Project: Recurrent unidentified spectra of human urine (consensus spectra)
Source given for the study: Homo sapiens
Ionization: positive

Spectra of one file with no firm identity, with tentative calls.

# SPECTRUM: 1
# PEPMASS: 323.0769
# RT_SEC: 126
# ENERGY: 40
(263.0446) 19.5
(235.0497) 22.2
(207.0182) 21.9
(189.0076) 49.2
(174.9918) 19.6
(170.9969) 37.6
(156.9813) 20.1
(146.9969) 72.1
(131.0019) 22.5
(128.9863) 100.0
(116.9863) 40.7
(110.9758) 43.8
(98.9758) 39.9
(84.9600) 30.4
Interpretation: Unassigned.

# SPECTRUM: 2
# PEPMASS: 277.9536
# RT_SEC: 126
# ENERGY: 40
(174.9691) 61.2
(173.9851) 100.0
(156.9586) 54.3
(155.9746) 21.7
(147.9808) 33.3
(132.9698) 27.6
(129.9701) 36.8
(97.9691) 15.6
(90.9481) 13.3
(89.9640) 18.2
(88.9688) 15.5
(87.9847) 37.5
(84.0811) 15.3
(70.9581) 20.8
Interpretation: Reads as inorganic or metal-containing ion. Confidence 0.65.

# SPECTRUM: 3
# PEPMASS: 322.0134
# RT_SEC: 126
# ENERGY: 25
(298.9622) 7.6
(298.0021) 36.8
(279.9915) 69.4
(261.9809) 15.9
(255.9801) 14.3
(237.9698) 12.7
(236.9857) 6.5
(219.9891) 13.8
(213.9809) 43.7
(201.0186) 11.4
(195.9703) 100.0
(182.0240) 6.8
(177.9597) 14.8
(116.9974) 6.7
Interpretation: Candidate ion formulas, none certain: C12H8N3O6S+ 0.45.

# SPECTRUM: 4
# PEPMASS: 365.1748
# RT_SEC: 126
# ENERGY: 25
(365.1748) 100.0 = C15H29N2O6S+ (precursor)
(278.1427) 2.9 = C12H24NO4S+ loss of C3H5NO2
(217.0534) 2.5 = C9H13O4S+ loss of C6H16N2O2
(185.0813) 58.4 = C9H13O4+ loss of C6H16N2O2S
(144.1023) 5.9 = C7H14NO2+
(130.0866) 4.1 = C6H12NO2+
(85.0287) 31.4 = C4H5O2+
(83.0495) 4.9 = C5H7O+
(60.0811) 5.1 = C3H10N+
Interpretation: Likely formula C15H28N2O6S ([M+H]+, ion C15H29N2O6S+). Confidence 0.72.
Candidates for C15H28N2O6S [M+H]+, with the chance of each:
- CC(SCC(N)C(=O)O)C(C)C(=O)OC(CC(=O)[O-])C[N+](C)(C)C (in silico): 0.12
- none of these: 0.88

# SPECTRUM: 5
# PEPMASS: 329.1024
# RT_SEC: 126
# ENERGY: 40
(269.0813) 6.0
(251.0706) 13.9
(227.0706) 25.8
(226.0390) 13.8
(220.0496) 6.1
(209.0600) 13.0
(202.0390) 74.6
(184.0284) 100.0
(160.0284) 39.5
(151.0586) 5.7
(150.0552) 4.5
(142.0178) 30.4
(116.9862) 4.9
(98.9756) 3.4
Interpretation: Probably not a sample metabolite as such: calcium adduct ion, CaC12H21N2O6+. Confidence 0.54.

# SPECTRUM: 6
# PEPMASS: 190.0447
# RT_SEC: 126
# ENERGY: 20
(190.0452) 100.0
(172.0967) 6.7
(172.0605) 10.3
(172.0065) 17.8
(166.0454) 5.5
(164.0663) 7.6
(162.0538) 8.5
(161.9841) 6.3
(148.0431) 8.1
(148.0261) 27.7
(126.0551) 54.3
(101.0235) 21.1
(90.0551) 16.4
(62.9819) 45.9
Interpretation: Small ions: 90.0551 C3H8NO2+.

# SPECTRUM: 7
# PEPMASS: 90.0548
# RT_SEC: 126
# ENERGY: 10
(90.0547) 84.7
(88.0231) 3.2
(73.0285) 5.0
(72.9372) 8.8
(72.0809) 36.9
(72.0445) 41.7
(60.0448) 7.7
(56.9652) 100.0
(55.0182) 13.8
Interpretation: Likely formula C3H7NO2 ([M+H]+, ion C3H8NO2+).

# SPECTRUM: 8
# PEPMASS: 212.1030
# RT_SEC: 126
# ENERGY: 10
(212.1028) 36.6 = C9H14N3O3+ (precursor)
(196.0799) 4.7
(195.0763) 100.0 = C9H11N2O3+ loss of NH3
Interpretation: Likely formula C9H13N3O3 ([M+H]+, ion C9H14N3O3+). Confidence 0.76.

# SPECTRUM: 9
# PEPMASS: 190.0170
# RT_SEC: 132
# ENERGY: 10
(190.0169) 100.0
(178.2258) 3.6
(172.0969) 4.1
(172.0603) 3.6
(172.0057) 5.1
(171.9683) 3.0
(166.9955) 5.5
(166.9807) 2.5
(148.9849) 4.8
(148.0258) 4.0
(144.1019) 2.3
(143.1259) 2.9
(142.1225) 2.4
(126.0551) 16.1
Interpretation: Tentative composition C6H8NO4S+.

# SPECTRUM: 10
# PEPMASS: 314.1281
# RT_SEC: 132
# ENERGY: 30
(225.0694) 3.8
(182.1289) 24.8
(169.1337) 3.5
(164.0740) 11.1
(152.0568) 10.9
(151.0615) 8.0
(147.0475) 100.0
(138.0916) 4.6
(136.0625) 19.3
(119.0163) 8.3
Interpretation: Candidate ion formulas, none certain: C12H20N5O3S+ 0.11. Small ions: 151.0615 C6H7N4O+.

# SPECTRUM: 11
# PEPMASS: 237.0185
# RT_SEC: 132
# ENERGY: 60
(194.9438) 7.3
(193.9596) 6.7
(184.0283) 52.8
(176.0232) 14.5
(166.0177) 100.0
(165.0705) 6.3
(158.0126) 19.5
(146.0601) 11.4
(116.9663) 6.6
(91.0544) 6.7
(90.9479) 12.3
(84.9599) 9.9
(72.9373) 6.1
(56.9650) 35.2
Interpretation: No confident match or formula.

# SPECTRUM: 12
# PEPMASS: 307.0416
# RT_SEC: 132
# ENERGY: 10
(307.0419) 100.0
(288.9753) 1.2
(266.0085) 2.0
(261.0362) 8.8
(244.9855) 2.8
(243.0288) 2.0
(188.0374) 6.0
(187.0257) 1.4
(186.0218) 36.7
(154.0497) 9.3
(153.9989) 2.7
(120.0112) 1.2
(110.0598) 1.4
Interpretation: Candidate ion formulas, none certain: C10H15N2O5S2+ 0.55. The first would be C10H14N2O5S2 as [M+H]+. If C10H15N2O5S2+: assigned ions: 261.0362 C9H13N2O3S2+, 188.0374 C7H10NO3S+, 186.0218 C7H8NO3S+, 154.0497 C7H8NO3+, 153.9989 C3H8NO2S2+. Neutral losses: CH2O2 to 261.0362.

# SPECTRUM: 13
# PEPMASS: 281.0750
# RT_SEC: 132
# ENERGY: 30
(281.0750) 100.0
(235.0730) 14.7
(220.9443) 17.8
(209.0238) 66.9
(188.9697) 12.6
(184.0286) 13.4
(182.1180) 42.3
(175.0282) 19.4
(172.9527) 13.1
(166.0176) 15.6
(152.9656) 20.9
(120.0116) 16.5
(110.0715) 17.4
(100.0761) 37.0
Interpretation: Small ions: 110.0715 C5H8N3+, 100.0761 C5H10NO+. Often a marker: 110.0715 (histidine immonium); isomers are possible.

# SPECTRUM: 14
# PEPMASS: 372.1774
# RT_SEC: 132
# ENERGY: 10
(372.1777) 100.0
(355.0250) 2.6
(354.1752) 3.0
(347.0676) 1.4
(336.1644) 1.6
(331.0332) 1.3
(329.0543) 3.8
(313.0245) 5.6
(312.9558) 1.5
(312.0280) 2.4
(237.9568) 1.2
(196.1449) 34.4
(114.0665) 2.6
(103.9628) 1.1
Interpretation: Neutral losses: C6H8O6 to 196.1449. Small ions: 114.0665 C4H8N3O+.

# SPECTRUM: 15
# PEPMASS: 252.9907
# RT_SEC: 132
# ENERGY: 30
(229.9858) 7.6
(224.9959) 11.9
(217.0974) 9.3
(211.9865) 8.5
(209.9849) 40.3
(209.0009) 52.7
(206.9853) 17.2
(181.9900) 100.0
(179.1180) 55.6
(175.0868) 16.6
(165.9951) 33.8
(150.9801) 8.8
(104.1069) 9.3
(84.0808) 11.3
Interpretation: Neutral losses: CO to 224.9959, HNCO to 209.9849, CO2 to 209.0009, CH2O2 to 206.9853.

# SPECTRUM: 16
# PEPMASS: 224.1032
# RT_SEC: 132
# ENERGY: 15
(224.1031) 86.8 = C10H14N3O3+ (precursor)
(206.0925) 6.8 = C10H12N3O2+ loss of H2O
(201.0073) 6.5
(196.0004) 3.4
(178.0974) 5.0 = C9H12N3O+ loss of CH2O2
(177.9897) 9.5
(152.9944) 3.3
(134.9839) 8.2
(114.0664) 100.0 = C4H8N3O+ loss of C6H6O2
Interpretation: Tentative composition C10H14N3O3+. Confidence 0.55.

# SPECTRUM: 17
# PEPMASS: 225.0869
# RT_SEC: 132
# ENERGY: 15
(225.0867) 100.0 = C10H13N2O4+ (precursor)
(199.0078) 4.1
(197.0920) 25.3 = C9H13N2O3+ loss of CO
(178.9867) 6.3
(177.0327) 2.7
(153.9916) 1.9
(135.9814) 6.9
(130.0500) 2.3 = C5H8NO3+ loss of C5H5NO
(116.9663) 3.9
(114.0663) 2.6
(100.1122) 2.2
(92.9757) 2.5
(86.0601) 35.8 = C4H8NO+ loss of C6H5NO3
(84.0445) 4.1 = C4H6NO+ loss of C6H7NO3
Interpretation: Tentative composition C10H13N2O4+. The call may need more than this one scan. Confidence 0.71.
Candidates, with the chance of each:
- O=C(O)CCC1NC(=O)C2CC(O)CN2C1=O as [M+H-H2O]+ (in silico): 0.12
- O=C1CC2C(=O)N3CC(O)CC3C(=O)N2C1 as [M+H]+: 0.03
- none of these: 0.85

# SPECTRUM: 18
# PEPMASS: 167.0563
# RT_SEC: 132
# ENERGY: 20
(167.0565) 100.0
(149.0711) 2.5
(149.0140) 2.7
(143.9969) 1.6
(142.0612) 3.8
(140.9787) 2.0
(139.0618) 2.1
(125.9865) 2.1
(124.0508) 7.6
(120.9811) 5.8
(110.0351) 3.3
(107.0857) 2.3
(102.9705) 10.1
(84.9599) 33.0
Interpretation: Tentative composition C6H7N4O2+.

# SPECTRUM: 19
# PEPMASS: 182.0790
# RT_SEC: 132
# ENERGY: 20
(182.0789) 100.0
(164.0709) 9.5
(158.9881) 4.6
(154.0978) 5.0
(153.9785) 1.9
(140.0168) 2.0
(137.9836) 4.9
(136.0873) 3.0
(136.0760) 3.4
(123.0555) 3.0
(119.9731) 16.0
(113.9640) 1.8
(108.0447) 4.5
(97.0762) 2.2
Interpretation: Small ions: 136.0873 C7H10N3+, 123.0555 C6H7N2O+, 108.0447 C6H6NO+.

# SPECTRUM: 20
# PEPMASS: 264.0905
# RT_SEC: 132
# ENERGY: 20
(264.0902) 8.0 = C10H18NO5S+ (precursor)
(256.9033) 6.2
(238.8929) 7.8
(228.0695) 6.2 = C10H14NO3S+ loss of 2 H2O
(222.9889) 9.3
(222.0186) 3.8
(185.0190) 11.4
(130.0502) 6.1 = C5H8NO3+ loss of C5H10O2S
(117.0854) 3.3
(94.0325) 100.0 = C2H8NOS+ loss of C8H10O4
(77.0059) 72.9 = C2H5OS+ loss of C8H13NO4
(76.0217) 5.6 = C2H6NS+ loss of C8H12O5
(73.0108) 3.2
(58.0653) 4.3 = C3H8N+
Interpretation: Tentative composition C10H18NO5S+. Confidence 0.70.

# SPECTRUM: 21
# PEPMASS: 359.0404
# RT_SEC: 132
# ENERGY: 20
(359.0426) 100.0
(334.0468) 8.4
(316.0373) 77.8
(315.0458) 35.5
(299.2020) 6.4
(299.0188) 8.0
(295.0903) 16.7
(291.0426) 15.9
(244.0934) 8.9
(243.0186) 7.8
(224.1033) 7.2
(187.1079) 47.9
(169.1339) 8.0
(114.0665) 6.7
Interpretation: Neutral losses: C2H4O2 to 299.0188. Small ions: 114.0665 C4H8N3O+.

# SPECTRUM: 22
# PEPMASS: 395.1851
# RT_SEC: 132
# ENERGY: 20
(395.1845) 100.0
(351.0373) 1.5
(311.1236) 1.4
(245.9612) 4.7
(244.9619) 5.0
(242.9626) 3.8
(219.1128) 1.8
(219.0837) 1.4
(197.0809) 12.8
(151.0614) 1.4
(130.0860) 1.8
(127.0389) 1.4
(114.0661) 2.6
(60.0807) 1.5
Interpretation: Small ions: 151.0614 C6H7N4O+, 130.0860 C6H12NO2+, 127.0389 C6H7O3+, 114.0661 C4H8N3O+, 60.0807 C3H10N+.

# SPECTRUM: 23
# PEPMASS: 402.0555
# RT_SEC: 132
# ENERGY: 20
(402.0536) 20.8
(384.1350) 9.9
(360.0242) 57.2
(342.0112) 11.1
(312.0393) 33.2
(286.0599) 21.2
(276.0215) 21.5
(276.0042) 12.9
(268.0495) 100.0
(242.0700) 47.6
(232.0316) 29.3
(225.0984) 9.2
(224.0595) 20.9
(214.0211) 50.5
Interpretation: Probably not a sample metabolite as such: calcium adduct ion, CaC14H20NO8S+. Confidence 0.62.

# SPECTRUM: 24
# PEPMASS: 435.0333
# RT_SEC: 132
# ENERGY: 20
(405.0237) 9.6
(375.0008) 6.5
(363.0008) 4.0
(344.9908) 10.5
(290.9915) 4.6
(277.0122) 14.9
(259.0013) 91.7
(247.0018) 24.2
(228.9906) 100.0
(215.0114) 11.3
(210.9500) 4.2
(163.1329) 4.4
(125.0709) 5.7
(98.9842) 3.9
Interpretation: Neutral losses: C6H8O6 to 259.0013. Small ions: 125.0709 C6H9N2O+.

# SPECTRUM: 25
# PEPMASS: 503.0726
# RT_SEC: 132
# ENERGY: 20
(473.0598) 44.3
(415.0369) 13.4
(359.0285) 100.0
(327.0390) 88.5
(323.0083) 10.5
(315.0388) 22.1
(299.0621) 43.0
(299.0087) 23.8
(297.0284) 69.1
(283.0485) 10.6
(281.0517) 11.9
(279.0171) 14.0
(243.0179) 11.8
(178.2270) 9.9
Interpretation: Neutral losses: C6H12O6 to 323.0083.

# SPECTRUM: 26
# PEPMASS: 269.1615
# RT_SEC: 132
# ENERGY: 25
(269.1620) 75.4 = C12H21N4O3+ (precursor)
(251.1519) 17.0
(241.1670) 16.4 = C11H21N4O2+ loss of CO
(224.1399) 13.8 = C11H18N3O2+ loss of CH3NO
(177.0661) 17.0 = C9H9N2O2+ loss of C3H12N2O
(175.0282) 15.4
(160.9852) 14.8
(156.0772) 18.9 = C6H10N3O2+ loss of C6H11NO
(152.0712) 22.3 = C8H10NO2+ loss of C4H11N3O
(136.0760) 39.4 = C8H10NO+ loss of C4H11N3O2
(122.0715) 36.3 = C6H8N3+ loss of C6H13NO3
(110.0716) 100.0 = C5H8N3+ loss of C7H13NO3
(84.0808) 11.6 = C5H10N+ loss of C7H11N3O3
(61.0399) 23.5
Interpretation: Tentative composition C12H21N4O3+. Likely class: Carboxylic acids and derivatives. Confidence 0.58.
Candidates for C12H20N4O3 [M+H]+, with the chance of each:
- Histidinyl-Leucine, CC(C)CC(NC(=O)C(N)Cc1c[nH]cn1)C(=O)O: 0.15
- Histidinyl-Isoleucine, CCC(C)C(NC(=O)C(N)Cc1c[nH]cn1)C(=O)O: 0.05
- none of these: 0.80

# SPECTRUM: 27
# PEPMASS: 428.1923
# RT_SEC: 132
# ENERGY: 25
(428.1921) 100.0 = C20H30NO9+ (precursor)
(410.1813) 4.6 = C20H28NO8+ loss of H2O
(382.1921) 2.8
(252.1599) 88.4 = C14H22NO3+ loss of C6H8O6
(252.0312) 3.5
(251.0330) 7.3
(238.9687) 2.7
(234.1494) 11.0 = C14H20NO2+ loss of C6H10O7
(208.9536) 5.4
(129.0552) 3.0
(98.9845) 11.2
(85.1015) 2.7
(71.0859) 3.2
Interpretation: Tentative composition C20H30NO9+. Likely class: Organooxygen compounds. A better scan would help confirm this. Confidence 0.78.

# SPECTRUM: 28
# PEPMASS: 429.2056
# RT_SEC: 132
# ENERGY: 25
(271.9518) 4.1
(270.9518) 3.7
(254.1390) 4.7
(254.1021) 4.2
(253.9405) 8.2
(181.0491) 4.1 = C4H10ClN4O2+
(167.1256) 7.6
(166.1221) 100.0 = C10H16NO+
(149.1148) 6.7
(148.1116) 90.5 = C10H14N+
(96.0436) 6.6
Interpretation: Tentative composition C23H30ClN4O2+. Confidence 0.68.

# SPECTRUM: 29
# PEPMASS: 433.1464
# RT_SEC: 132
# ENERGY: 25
(433.1465) 32.9 = C17H25N2O11+ (precursor)
(416.1194) 8.0 = C17H22NO11+ loss of NH3
(415.1807) 23.7
(290.1338) 18.4
(289.1302) 6.5
(257.1136) 54.2 = C11H17N2O5+ loss of C6H8O6
(241.1184) 13.7 = C11H17N2O4+ loss of C6H8O7
(239.1030) 13.1 = C11H15N2O4+ loss of C6H10O7
(210.9508) 7.2
(159.0290) 6.4 = C6H7O5+
(141.0186) 11.2 = C6H5O4+
(139.0868) 5.2 = C7H11N2O+
(125.0713) 100.0 = C6H9N2O+
(98.9845) 14.0
Interpretation: Likely formula C17H24N2O11 ([M+H]+, ion C17H25N2O11+). Likely class: Organooxygen compounds. Confidence 0.84.
Candidates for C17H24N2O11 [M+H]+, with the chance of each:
- NC(=O)C1=CN(C2OC(COC3OC(C(=O)O)C(O)C(O)C3O)C(O)C2O)C=CC1 (in silico): 0.10
- none of these: 0.90
